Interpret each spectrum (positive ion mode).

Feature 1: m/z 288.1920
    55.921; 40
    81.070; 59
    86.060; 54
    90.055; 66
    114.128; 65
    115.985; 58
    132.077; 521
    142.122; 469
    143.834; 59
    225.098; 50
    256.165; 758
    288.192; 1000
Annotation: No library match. Candidate ion formulas, none certain: C13H26N3O4+, score 0.76. The first would be C13H25N3O4 as [M+H]+. Assuming C13H26N3O4+: main product ions: 256.165 C12H22N3O3+, 142.122 C8H16NO+, 132.077 C4H10N3O2+, 114.128 C7H16N+, 90.055 C3H8NO2+, 86.060 C4H8NO+, 81.070 C6H9+. Losses from the precursor: CH4O to 256.165. It comes off at 192 s.

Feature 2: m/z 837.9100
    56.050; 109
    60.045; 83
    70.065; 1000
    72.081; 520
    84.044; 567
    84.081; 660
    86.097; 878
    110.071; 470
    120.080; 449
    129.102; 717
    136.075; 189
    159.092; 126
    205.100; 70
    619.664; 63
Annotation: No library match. Formula: undetermined. By mass alone: 159.092 C10H11N2+, 136.075 C8H10NO+, 129.102 C6H13N2O+, 120.080 C8H10N+, 110.071 C5H8N3+, 86.097 C5H12N+, 84.081 C5H10N+, 84.044 C4H6NO+, 72.081 C4H10N+, 70.065 C4H8N+, 60.045 C2H6NO+, 56.050 C3H6N+. It comes off at 268 s.

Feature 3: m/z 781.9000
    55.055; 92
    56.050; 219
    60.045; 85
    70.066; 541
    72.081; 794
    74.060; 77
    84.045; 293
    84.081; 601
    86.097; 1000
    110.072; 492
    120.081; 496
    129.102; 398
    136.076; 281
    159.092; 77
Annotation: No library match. Formula: undetermined. By mass alone: 159.092 C10H11N2+, 136.076 C8H10NO+, 129.102 C6H13N2O+, 120.081 C8H10N+, 110.072 C5H8N3+, 86.097 C5H12N+, 84.081 C5H10N+, 84.045 C4H6NO+, 74.060 C3H8NO+, 72.081 C4H10N+, 70.066 C4H8N+, 60.045 C2H6NO+, 56.050 C3H6N+, 55.055 C4H7+. It comes off at 279 s.

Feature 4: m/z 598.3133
    70.066; 51 C4H8N+
    72.081; 161 C4H10N+
    86.097; 216 C5H12N+
    97.988; 37
    104.107; 1000 C5H14NO+
    146.982; 83 C2H5NaO4P+
    162.861; 47
    184.074; 40
    238.979; 49
    244.146; 46
    398.171; 47 C17H30NNaO6P+
    415.246; 65
    443.336; 48
    539.237; 63 C25H41NaO9P+ (loss of C3H9N)
Annotation: Tentative composition C28H50NNaO9P+. (p = 0.59). It comes off at 283 s.

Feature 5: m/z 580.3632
    60.081; 32
    64.073; 26
    86.097; 218 C5H12N+
    104.107; 758 C5H14NO+
    125.000; 44 C2H6O4P+
    172.056; 29
    184.074; 1000 C5H15NO4P+
    185.077; 28
    316.259; 31
    352.068; 29
    386.953; 26
    388.800; 26
    408.872; 28
    548.675; 28
Annotation: Ion C28H55NO9P+, likely [M+H]+ of C28H54NO9P; structure open. Likely class: Glycerophospholipids. (p = 0.89). It comes off at 296 s.

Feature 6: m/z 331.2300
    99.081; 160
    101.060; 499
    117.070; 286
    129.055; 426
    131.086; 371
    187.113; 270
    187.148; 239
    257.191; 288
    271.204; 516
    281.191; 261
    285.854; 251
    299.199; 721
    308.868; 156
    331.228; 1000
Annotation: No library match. Formula: undetermined. By mass alone: 131.086 C10H11+, 129.055 C6H9O3+, 117.070 C9H9+, 101.060 C5H9O2+, 99.081 C6H11O+. It comes off at 310 s.

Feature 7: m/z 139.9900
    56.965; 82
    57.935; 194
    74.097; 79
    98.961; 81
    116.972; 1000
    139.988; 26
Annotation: Reads as inorganic or metal-containing ion. (p = 0.80). It comes off at 320 s.

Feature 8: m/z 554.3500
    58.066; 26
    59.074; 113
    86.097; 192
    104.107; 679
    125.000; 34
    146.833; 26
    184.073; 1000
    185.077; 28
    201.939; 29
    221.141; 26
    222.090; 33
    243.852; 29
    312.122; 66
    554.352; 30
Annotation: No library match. Formula: undetermined. By mass alone: 104.107 C5H14NO+, 86.097 C5H12N+. It comes off at 322 s.

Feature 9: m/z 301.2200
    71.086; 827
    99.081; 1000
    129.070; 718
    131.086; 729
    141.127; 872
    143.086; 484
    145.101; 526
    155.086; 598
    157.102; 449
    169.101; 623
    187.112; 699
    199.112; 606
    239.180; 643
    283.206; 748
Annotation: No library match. Candidate ion formulas, none certain: C17H33O2S+, score 0.81. Assuming C17H33O2S+: fragments: 145.101 C11H13+, 141.127 C9H17O+, 131.086 C10H11+, 99.081 C6H11O+, 71.086 C5H11+. It comes off at 349 s.

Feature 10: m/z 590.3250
    86.097; 147 C5H12N+
    104.107; 1000 C5H14NO+
    105.111; 20
    146.982; 135 C2H5NaO4P+
    184.074; 25
    531.250; 142 C27H41NaO7P+ (loss of C3H9N)
    590.318; 22 C30H50NNaO7P+ precursor
Annotation: Tentatively the lipid LPC 22:6 (C30H50NO7P, [M+Na]+). (p = 0.68). It comes off at 361 s.

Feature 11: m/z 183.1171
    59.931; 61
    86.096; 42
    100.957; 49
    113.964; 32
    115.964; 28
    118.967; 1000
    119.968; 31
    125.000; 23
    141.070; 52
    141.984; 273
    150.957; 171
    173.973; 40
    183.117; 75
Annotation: Likely calcium adduct ion: CaC8H19N2+. (p = 0.51). It comes off at 396 s.

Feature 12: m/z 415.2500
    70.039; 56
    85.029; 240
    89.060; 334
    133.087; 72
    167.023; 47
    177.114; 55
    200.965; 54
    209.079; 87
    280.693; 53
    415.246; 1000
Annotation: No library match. Formula: undetermined. By mass alone: 89.060 C4H9O2+, 85.029 C4H5O2+, 70.039 C2H4N3+. It comes off at 416 s.

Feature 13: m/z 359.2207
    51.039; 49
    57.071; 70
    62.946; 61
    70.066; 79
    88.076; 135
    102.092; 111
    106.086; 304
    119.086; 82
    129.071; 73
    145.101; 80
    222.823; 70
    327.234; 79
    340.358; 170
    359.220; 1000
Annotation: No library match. Formula: undetermined. By mass alone: 145.101 C11H13+, 119.086 C9H11+, 106.086 C4H12NO2+, 102.092 C5H12NO+, 88.076 C4H10NO+, 70.066 C4H8N+. It comes off at 418 s.

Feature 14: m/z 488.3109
    83.975; 29
    90.050; 28
    109.852; 30
    120.966; 70
    130.974; 32
    145.998; 42 C2H6NNaO3P+
    159.907; 31
    174.068; 33
    176.992; 333 C3H7NaO5P+
    291.342; 36
    427.258; 76 C21H41NaO5P+ (loss of C2H7NO)
    445.269; 1000 C21H43NaO6P+ (loss of C2H5N)
    446.274; 131
    488.315; 61 C23H48NNaO6P+ precursor
Annotation: Likely the lipid LPE O-18:1 (C23H48NO6P, [M+Na]+). (p = 0.71). It comes off at 419 s.

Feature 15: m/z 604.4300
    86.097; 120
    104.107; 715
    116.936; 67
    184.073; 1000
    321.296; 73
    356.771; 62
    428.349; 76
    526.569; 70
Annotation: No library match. Formula: undetermined. By mass alone: 104.107 C5H14NO+, 86.097 C5H12N+. It comes off at 470 s.

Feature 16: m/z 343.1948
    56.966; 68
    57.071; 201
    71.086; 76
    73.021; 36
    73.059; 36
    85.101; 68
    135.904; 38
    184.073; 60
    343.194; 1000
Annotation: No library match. Formula: undetermined. By mass alone: 85.101 C6H13+, 71.086 C5H11+. It comes off at 470 s.

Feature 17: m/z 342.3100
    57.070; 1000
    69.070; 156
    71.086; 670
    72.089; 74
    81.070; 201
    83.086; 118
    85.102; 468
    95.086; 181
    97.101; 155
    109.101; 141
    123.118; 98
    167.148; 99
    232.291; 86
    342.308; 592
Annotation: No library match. Formula: undetermined. By mass alone: 123.118 C9H15+, 109.101 C8H13+, 97.101 C7H13+, 95.086 C7H11+, 85.102 C6H13+, 83.086 C6H11+, 81.070 C6H9+, 71.086 C5H11+, 69.070 C5H9+, 57.070 C4H9+. It comes off at 490 s.

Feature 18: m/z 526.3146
    57.070; 178 C4H9+
    60.045; 80 C2H6NO+
    71.086; 173 C5H11+
    81.070; 93 C6H9+
    85.101; 98 C6H13+
    88.040; 613 C3H6NO2+
    95.086; 113 C7H11+
    98.984; 133 H4O4P+
    106.050; 375 C3H8NO3+
    155.011; 403 C3H8O5P+
    173.021; 84 C3H10O6P+
    341.306; 1000 C21H41O3+
    342.311; 82
    421.274; 121
Annotation: Tentatively the lipid LPS 18:0 (C24H48NO9P, [M+H]+). (p = 0.69). It comes off at 511 s.

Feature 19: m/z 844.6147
    59.932; 37
    67.055; 39
    95.859; 41
    132.042; 43
    184.073; 174 C9H12O4+•
    252.269; 193 C17H34N+
    264.268; 1000 C18H34N+
    382.231; 55
Annotation: Likely the lipid Hex2Cer 34:1;O2 (C46H87NO13, [M+H-H2O]+). (p = 0.74). It comes off at 560 s.

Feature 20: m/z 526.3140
    57.070; 168 C4H9+
    60.045; 53 C2H6NO+
    71.086; 176 C5H11+
    85.101; 130 C6H13+
    88.040; 634 C3H6NO2+
    95.085; 80 C7H11+
    98.984; 69 H4O4P+
    106.050; 332 C3H8NO3+
    155.011; 407 C3H8O5P+
    173.021; 60 C3H10O6P+
    341.305; 1000 C21H41O3+
    342.308; 129
    354.300; 80 C21H40NO3+
    421.273; 122 C21H42O6P+
Annotation: Tentatively the lipid LPS 18:0 (C24H48NO9P, [M+H]+). (p = 0.69). It comes off at 710 s.

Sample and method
Organism or sample type: Mus musculus
MS platform: Q Exactive
Method: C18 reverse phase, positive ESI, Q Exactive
Sex: female
Material: uterus
Extract: methanol-water (1:1)
Dataset: ABX 3D Mouse Plates 17-21
